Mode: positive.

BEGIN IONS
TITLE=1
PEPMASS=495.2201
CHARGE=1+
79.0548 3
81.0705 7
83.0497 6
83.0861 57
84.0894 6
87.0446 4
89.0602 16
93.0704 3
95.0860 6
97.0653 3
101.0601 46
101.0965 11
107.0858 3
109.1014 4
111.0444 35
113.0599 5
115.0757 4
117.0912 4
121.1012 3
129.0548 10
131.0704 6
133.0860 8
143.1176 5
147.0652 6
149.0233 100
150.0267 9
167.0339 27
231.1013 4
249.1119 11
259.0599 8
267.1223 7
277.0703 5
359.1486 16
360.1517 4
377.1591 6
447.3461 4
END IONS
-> Fragments with one fitting formula: 129.0548 C6H9O3+, 113.0599 C6H9O2+, 111.0444 C6H7O2+, 101.0965 C6H13O+, 101.0601 C5H9O2+, 95.0860 C7H11+, 89.0602 C4H9O2+, 83.0861 C6H11+, 83.0497 C5H7O+, 81.0705 C6H9+. Formula candidates: C18H40O13P+ (93% of fragment height); C29H35O5S+ (93% of fragment height); C23H36NaO10+ (93% of fragment height). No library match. It comes off at 4.8 min.

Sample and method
Listed for the study as a whole: Homo sapiens, environmental samples
Instrument: Orbitrap (Q-Exactive)
Study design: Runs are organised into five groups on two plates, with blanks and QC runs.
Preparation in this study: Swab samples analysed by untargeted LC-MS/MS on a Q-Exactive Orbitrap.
Material: swab
